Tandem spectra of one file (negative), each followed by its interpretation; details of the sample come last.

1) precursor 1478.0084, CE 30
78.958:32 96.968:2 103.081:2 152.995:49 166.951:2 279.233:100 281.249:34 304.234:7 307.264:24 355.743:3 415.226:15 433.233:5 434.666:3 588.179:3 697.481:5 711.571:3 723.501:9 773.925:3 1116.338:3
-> Tentatively the lipid CL 74:8 (C83H146O17P2, [M-H]-). What was isolated is the M+2 isotope of that ion. (p = 0.59). RT = 529 s

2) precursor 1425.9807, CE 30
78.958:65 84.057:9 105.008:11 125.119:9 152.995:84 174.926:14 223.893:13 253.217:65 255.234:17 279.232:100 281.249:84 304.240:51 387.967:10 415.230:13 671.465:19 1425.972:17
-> Best ion formula, uncertain: C79H143O17P2-. This scan alone may not settle the call. (p = 0.73). RT = 530 s.
Assigned peaks: 1425.972 C79H143O17P2- precursor; 304.240 C20H32O2-•; 281.249 C18H33O2-; 279.232 C18H31O2-; 255.234 C16H31O2-; 253.217 C16H29O2-

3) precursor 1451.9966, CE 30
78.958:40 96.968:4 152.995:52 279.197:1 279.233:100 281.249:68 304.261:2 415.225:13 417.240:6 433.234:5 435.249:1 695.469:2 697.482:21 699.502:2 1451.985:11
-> Best ion formula, uncertain: C81H145O17P2-. (p = 0.66). RT = 531 s.
Assigned peaks: 1451.985 C81H145O17P2- precursor; 433.234 C21H38O7P-; 417.240 C21H38O6P-; 415.225 C21H36O6P-; 281.249 C18H33O2-; 279.233 C18H31O2-; 152.995 C3H6O5P-

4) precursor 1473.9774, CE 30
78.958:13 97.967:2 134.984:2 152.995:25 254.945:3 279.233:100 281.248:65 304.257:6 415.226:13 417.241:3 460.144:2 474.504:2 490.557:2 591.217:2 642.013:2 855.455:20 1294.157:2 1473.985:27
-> Best ion formula, uncertain: C83H143O17P2-. (p = 0.64). RT = 531 s.
Assigned peaks: 1473.985 C83H143O17P2- precursor; 281.248 C18H33O2-; 279.233 C18H31O2-

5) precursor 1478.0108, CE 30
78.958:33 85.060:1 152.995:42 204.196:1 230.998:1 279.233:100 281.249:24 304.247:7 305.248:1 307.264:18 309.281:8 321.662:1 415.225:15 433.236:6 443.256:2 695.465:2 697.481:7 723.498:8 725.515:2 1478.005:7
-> Tentatively the lipid CL 74:8 (C83H146O17P2, [M-H]-). What was isolated is the M+2 isotope of that ion. (p = 0.53). RT = 531 s

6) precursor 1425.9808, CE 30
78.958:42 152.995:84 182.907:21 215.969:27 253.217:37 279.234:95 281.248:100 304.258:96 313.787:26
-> Tentatively the lipid CL 70:5 (C79H144O17P2, [M-H]-). This scan alone may not settle the call. (p = 0.69). RT = 532 s.
Assigned peaks: 281.248 C18H33O2-; 279.234 C18H31O2-; 253.217 C16H29O2-; 152.995 C3H6O5P-

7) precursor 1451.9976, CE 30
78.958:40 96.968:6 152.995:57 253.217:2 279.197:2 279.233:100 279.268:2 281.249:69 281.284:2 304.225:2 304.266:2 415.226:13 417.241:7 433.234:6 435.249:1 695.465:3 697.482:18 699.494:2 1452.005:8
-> Best ion formula, uncertain: C81H145O17P2-. (p = 0.66). RT = 533 s.
Assigned peaks: 1452.005 C81H145O17P2- precursor; 417.241 C21H38O6P-; 281.249 C18H33O2-; 279.233 C18H31O2-; 152.995 C3H6O5P-

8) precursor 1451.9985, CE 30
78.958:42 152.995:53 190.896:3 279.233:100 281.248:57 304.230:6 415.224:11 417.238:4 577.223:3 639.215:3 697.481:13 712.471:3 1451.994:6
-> Best ion formula, uncertain: C81H145O17P2-. (p = 0.66). RT = 535 s.
Assigned peaks: 1451.994 C81H145O17P2- precursor; 415.224 C21H36O6P-; 281.248 C18H33O2-; 279.233 C18H31O2-

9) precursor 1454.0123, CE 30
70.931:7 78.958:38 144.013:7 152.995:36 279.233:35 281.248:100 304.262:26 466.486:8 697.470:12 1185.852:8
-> Ion C81H147O17P2-, likely [M-H]- of C81H148O17P2; structure open. (p = 0.75). RT = 544 s.
Assigned peaks: 281.248 C18H33O2-; 279.233 C18H31O2-

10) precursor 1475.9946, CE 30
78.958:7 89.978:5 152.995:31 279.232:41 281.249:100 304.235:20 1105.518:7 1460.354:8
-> Ion C81H146NaO17P2-, likely [M+Na-2H]- of C81H148O17P2; structure open. This ion alone may not settle the call. (p = 0.72). RT = 545 s.
Assigned peaks: 281.249 C18H33O2-

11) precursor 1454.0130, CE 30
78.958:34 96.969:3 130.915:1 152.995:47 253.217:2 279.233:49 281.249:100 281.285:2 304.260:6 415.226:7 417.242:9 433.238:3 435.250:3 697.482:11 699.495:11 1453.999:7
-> Ion C81H147O17P2-, likely [M-H]- of C81H148O17P2; structure open. Class: Glycerophospholipids. This scan alone may not settle the call. (p = 0.72). RT = 546 s.
Assigned peaks: 1453.999 C81H147O17P2- precursor; 281.249 C18H33O2-; 279.233 C18H31O2-; 152.995 C3H6O5P-

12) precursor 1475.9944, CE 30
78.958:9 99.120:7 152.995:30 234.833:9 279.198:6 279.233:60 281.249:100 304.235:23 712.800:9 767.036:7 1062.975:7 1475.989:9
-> Best ion formula, uncertain: C83H145O17P2-. (p = 0.64). RT = 550 s.
Assigned peaks: 1475.989 C83H145O17P2- precursor; 281.249 C18H33O2-; 279.233 C18H31O2-; 152.995 C3H6O5P-; 78.958 O3P-

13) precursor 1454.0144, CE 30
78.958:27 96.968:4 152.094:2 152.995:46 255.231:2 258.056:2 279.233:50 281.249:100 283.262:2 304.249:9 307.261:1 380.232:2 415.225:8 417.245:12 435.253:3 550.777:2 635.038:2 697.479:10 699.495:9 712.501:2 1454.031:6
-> Ion C81H147O17P2-, likely [M-H]- of C81H148O17P2; structure open. This scan alone may not settle the call. (p = 0.72). RT = 550 s.
Assigned peaks: 417.245 C28H33O3-; 415.225 C21H36O6P-; 281.249 C18H33O2-; 279.233 C18H31O2-; 152.995 C3H6O5P-

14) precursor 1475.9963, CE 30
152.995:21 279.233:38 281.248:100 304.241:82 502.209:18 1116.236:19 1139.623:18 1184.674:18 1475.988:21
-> Ion C81H146NaO17P2-, likely [M+Na-2H]- of C81H148O17P2; structure open. Class: Glycerophospholipids. This ion alone may not settle the call. (p = 0.72). RT = 552 s.
Assigned peaks: 1475.988 C81H146NaO17P2- precursor; 1139.623 C57H98NaO17P2-; 304.241 C20H32O2-•; 281.248 C18H33O2-; 279.233 C18H31O2-

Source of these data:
Source: Homo sapiens
Instrument: Thermo Q Exactive HF hybrid Orbitrap
Material: iPSC-derived cardiomyocytes
Treatment: fatty acid supplementation
Mass range: highmz
Time: 6 days
Method: reversed phase C18, negative mode
Genotype: HADHA mutant
Data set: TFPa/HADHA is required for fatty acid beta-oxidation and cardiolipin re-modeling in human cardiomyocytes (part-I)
